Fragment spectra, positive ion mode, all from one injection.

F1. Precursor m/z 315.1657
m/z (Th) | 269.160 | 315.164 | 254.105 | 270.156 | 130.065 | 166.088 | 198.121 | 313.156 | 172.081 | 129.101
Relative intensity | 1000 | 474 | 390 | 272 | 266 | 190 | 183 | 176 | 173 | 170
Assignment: Losses from the precursor: CH2O2 to 269.160. Small ions: 130.065 C9H8N+. Formula: undetermined. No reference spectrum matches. Eluted at 91 s.

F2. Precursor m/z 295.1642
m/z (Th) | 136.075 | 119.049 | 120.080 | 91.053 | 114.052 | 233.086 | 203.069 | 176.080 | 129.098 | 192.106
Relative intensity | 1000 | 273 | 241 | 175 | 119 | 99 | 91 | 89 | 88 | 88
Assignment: Tentatively Ile-Tyr, CCC(C)C(N)C(=O)NC(Cc1ccc(O)cc1)C(=O)O or a related isomer (C15H22N2O4, [M+H]+). Likely class: Carboxylic acids and derivatives. Eluted at 93 s.
Assigned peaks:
- 203.069 = C12H11O3+
- 136.075 = C8H10NO+
- 120.080 = C8H10N+
- 119.049 = C8H7O+
- 91.053 = C7H7+

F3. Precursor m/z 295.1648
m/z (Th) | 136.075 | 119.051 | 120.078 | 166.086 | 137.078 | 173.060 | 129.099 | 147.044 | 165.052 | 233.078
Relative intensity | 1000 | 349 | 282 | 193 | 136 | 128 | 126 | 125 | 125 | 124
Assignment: Tentatively Ile-Tyr, CCC(C)C(N)C(=O)NC(Cc1ccc(O)cc1)C(=O)O or a related isomer (C15H22N2O4, [M+H]+). Likely class: Carboxylic acids and derivatives. Eluted at 95 s.
Assigned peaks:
- 166.086 = C9H12NO2+
- 147.044 = C9H7O2+
- 136.075 = C8H10NO+

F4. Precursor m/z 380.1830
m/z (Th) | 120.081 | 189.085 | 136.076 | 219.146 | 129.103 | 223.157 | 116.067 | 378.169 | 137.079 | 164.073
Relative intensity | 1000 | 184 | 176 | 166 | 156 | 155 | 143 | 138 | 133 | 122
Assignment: Small ions: 120.081 C8H10N+. Formula: undetermined. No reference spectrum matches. Eluted at 97 s.

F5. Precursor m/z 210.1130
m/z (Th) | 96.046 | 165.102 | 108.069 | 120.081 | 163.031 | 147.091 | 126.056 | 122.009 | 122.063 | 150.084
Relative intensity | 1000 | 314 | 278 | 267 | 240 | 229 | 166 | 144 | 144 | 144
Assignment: Ion C11H16NO3+, likely [M+H]+ of C11H15NO3; structure open. Much of the strong signal is not assigned to this ion. Eluted at 98 s.

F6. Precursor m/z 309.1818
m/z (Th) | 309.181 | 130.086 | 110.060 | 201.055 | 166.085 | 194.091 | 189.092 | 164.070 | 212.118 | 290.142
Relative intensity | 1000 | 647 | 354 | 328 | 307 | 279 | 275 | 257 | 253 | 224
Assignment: Formula: undetermined. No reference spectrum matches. Eluted at 101 s.

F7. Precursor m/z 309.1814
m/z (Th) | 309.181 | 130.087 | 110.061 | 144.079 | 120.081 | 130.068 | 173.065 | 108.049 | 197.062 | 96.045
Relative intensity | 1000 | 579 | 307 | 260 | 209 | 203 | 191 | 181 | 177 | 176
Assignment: Small ions: 130.087 C6H12NO2+, 120.081 C8H10N+. Formula: undetermined. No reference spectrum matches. Eluted at 106 s.

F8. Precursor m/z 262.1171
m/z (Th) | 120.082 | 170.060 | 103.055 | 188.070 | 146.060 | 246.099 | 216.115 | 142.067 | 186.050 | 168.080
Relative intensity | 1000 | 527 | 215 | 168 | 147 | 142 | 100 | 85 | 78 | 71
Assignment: Ion C13H16N3O3+, likely [M+H]+ of C13H15N3O3; structure open. This scan alone may not settle the call. Eluted at 107 s.
Possible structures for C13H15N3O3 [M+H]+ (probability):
- Glycyl-tryptophan, NCC(=O)NC(Cc1c[nH]c2ccccc12)C(=O)O 0.35
- 3-(1H-indol-3-yl)-2-(methylcarbamoylamino)propanoic acid, CNC(=O)NC(Cc1c[nH]c2ccccc12)C(=O)O 0.09
- not listed 0.56
Assigned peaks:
- 188.070 = C11H10NO2+
- 170.060 = C11H8NO+
- 168.080 = C12H10N+
- 146.060 = C9H8NO+
- 120.082 = C8H10N+
- 103.055 = C8H7+

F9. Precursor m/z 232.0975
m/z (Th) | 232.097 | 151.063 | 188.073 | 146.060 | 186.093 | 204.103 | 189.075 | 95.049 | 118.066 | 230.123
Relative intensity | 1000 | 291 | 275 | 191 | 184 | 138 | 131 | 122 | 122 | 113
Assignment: Tentative composition C13H14NO3+. This scan alone may not settle the call. Eluted at 108 s.

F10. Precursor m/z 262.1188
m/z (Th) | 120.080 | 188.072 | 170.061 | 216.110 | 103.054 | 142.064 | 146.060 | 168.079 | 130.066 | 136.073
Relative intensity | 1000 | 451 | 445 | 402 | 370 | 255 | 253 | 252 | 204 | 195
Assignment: Tentative composition C13H16N3O3+. Eluted at 113 s.
Possible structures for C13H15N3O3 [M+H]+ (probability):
- Glycyl-tryptophan, NCC(=O)NC(Cc1c[nH]c2ccccc12)C(=O)O 0.21
- not listed 0.79
Assigned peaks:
- 170.061 = C11H8NO+
- 168.079 = C12H10N+
- 146.060 = C9H8NO+
- 142.064 = C10H8N+
- 130.066 = C9H8N+
- 120.080 = C8H10N+
- 103.054 = C8H7+

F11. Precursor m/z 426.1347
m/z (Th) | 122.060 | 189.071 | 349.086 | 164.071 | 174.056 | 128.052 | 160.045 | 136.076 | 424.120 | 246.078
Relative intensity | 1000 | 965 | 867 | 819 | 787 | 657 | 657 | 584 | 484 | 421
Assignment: Tentative composition C23H21FNO6+. Eluted at 113 s.

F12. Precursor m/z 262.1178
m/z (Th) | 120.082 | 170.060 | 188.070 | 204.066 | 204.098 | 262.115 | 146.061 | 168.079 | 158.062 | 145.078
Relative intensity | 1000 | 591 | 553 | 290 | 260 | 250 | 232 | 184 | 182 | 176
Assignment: Tentatively Glycyl-tryptophan, NCC(=O)NC(Cc1c[nH]c2ccccc12)C(=O)O or a related isomer (C13H15N3O3, [M+H]+). Eluted at 114 s.
Possible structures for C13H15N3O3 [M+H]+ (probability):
- Glycyl-tryptophan, NCC(=O)NC(Cc1c[nH]c2ccccc12)C(=O)O 0.68
- not listed 0.32
Assigned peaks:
- 204.066 = C11H10NO3+
- 188.070 = C11H10NO2+
- 170.060 = C11H8NO+
- 120.082 = C8H10N+

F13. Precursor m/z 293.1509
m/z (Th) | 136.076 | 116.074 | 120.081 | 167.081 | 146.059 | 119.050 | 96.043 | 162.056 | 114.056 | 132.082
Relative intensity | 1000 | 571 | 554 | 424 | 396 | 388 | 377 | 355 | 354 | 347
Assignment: Small ions: 120.081 C8H10N+. Formula: undetermined. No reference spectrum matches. Eluted at 116 s.

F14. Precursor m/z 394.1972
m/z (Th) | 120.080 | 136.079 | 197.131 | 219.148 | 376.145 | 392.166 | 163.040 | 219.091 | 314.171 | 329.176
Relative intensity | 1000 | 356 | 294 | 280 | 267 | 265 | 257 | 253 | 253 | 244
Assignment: Formula: undetermined. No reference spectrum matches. Eluted at 119 s.

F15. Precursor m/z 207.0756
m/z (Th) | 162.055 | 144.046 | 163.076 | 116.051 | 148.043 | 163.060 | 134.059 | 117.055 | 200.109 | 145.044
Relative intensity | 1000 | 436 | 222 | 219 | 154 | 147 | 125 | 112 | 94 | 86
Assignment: Tentative composition C10H11N2O3+. Eluted at 123 s.

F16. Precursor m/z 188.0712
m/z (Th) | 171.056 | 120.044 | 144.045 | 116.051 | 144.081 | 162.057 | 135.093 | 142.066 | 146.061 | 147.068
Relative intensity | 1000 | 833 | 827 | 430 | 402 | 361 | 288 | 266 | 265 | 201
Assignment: Tentative composition C11H10NO2+. Much of the strong signal is not assigned to this ion. Eluted at 124 s.

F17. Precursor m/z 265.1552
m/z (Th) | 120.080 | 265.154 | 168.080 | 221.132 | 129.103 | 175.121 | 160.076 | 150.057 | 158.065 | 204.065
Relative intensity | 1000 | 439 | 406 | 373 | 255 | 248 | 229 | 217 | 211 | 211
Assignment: The ion is C14H21N2O3+. This scan alone may not settle the call. Eluted at 126 s.

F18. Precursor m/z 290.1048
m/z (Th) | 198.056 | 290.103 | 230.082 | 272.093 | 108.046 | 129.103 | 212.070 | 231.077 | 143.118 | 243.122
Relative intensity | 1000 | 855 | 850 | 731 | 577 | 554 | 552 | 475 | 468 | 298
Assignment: Losses from the precursor: H2O to 272.093, C2H4O2 to 230.082. Formula: undetermined. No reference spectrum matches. Eluted at 130 s.

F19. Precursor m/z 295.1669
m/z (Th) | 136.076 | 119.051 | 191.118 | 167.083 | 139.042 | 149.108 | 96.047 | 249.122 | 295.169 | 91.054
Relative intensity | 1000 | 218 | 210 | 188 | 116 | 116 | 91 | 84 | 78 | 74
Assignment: Tentatively H-Leu-Tyr-OH, CC(C)CC(N)C(=O)NC(Cc1ccc(O)cc1)C(=O)O or a related isomer (C15H22N2O4, [M+H]+). Likely class: Carboxylic acids and derivatives. This scan alone may not settle the call. Eluted at 131 s.
Assigned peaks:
- 249.122 = C13H17N2O3+
- 191.118 = C11H15N2O+
- 149.108 = C9H13N2+
- 136.076 = C8H10NO+
- 91.054 = C7H7+

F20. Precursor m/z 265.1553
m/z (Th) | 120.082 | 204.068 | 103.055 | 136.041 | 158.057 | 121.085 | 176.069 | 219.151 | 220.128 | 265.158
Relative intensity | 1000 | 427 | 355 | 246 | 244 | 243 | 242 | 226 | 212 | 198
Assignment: Tentative composition C14H21N2O3+. Eluted at 134 s.

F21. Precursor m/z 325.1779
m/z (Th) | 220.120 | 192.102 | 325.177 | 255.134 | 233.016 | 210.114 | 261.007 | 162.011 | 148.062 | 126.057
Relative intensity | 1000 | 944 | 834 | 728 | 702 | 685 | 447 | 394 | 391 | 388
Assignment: Tentative composition C16H25N2O5+. This scan alone may not settle the call. Eluted at 137 s.

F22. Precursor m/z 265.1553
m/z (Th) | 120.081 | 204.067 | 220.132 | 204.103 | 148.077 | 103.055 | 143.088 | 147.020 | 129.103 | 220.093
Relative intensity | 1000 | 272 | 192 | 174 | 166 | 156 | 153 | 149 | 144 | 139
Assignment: The ion is C14H21N2O3+. This scan alone may not settle the call. Eluted at 137 s.

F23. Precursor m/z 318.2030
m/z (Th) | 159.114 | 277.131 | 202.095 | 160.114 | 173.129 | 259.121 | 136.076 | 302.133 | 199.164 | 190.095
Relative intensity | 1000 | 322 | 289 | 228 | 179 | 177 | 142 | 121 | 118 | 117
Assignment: Ion C14H28N3O5+, likely [M+H]+ of C14H27N3O5; structure open. This scan alone may not settle the call. Eluted at 139 s.
Possible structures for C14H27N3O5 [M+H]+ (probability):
- Val-Ser-Ile, CCC(C)C(NC(=O)C(CO)NC(=O)C(N)C(C)C)C(=O)O 0.04
- Ser-Val-Ile, CCC(C)C(NC(=O)C(NC(=O)C(N)CO)C(C)C)C(=O)O 0.03
- Ser-Val-Leu, CC(C)CC(NC(=O)C(NC(=O)C(N)CO)C(C)C)C(=O)O 0.03
- not listed 0.90
Assigned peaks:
- 173.129 = C8H17N2O2+
- 159.114 = C7H15N2O2+
- 136.076 = C8H10NO+

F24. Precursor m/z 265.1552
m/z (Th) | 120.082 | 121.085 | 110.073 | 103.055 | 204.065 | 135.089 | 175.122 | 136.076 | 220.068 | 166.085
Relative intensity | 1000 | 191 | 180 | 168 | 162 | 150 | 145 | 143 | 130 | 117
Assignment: Ion C14H21N2O3+, likely [M+H]+ of C14H20N2O3; structure open. Likely class: Carboxylic acids and derivatives. Eluted at 141 s.
Assigned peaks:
- 175.122 = C11H15N2+
- 166.085 = C9H12NO2+
- 136.076 = C8H10NO+
- 120.082 = C8H10N+
- 103.055 = C8H7+

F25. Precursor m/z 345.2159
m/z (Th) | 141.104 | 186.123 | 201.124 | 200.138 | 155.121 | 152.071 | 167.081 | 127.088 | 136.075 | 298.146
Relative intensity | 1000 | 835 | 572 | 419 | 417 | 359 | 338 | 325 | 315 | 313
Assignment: Tentative composition C15H29N4O5+. This scan alone may not settle the call. Eluted at 145 s.

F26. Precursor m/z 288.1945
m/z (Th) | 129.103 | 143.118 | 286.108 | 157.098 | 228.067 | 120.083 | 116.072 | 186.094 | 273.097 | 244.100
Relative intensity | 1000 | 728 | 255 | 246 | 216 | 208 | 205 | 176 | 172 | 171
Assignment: Small ions: 143.118 C7H15N2O+. Formula: undetermined. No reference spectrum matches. Eluted at 148 s.

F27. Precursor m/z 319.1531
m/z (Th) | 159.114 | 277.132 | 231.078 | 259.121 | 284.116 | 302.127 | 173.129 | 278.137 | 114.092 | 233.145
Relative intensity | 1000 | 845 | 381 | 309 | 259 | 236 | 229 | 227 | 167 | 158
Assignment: Tentative composition C14H19N6O3+. This scan alone may not settle the call. Eluted at 149 s.

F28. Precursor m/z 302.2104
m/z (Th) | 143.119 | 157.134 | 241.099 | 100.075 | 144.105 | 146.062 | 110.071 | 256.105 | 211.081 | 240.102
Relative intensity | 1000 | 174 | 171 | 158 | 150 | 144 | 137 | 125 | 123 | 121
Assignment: Formula: undetermined. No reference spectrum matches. Eluted at 150 s.

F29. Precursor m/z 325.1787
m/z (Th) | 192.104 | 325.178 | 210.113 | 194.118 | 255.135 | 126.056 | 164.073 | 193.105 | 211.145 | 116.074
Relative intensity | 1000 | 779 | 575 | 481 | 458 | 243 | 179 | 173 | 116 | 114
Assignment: Small ions: 126.056 C6H8NO2+. Formula candidates: C13H29N2O5S+ (score 0.13, explains 78%). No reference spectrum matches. Eluted at 151 s.

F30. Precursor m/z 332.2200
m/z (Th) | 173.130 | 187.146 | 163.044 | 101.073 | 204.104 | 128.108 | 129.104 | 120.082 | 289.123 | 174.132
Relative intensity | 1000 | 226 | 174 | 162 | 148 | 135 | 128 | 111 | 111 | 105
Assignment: Tentative composition C15H30N3O5+. This scan alone may not settle the call. Eluted at 151 s.

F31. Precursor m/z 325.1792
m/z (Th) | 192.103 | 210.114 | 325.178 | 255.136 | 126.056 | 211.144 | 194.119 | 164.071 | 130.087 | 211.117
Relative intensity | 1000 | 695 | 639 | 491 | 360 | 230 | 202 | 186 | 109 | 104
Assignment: Small ions: 130.087 C6H12NO2+. Formula: undetermined. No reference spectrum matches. Eluted at 152 s.

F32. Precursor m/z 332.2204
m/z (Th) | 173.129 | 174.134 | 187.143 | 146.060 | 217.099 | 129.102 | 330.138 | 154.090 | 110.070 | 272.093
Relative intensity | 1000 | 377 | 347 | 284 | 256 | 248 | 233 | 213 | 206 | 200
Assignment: Ion C15H30N3O5+, likely [M+H]+ of C15H29N3O5; structure open. This scan alone may not settle the call. Eluted at 153 s.
Possible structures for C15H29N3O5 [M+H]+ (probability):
- Thr-Val-Ile, CCC(C)C(NC(=O)C(NC(=O)C(N)C(C)O)C(C)C)C(=O)O 0.13
- Thr-Val-Leu, CC(C)CC(NC(=O)C(NC(=O)C(N)C(C)O)C(C)C)C(=O)O 0.12
- not listed 0.75
Assigned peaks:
- 187.143 = C9H19N2O2+
- 173.129 = C8H17N2O2+
- 146.060 = C9H8NO+
- 129.102 = C6H13N2O+
- 110.070 = C5H8N3+

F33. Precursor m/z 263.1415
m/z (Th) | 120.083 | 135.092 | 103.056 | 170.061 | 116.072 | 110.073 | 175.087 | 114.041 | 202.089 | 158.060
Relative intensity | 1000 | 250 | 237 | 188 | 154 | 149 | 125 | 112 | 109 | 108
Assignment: Formula: undetermined. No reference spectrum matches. Eluted at 155 s.

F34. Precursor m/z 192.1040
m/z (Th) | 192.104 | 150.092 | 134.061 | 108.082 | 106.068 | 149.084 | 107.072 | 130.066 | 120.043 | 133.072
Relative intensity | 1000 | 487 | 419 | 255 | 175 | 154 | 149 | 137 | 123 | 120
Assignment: Losses from the precursor: C2H2O to 150.092. Small ions: 150.092 C9H12NO+. Formula: undetermined. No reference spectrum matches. Eluted at 156 s.

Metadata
Organisms in the study include: Homo sapiens, Rattus norvegicus
Acquired on: maXis
Preparation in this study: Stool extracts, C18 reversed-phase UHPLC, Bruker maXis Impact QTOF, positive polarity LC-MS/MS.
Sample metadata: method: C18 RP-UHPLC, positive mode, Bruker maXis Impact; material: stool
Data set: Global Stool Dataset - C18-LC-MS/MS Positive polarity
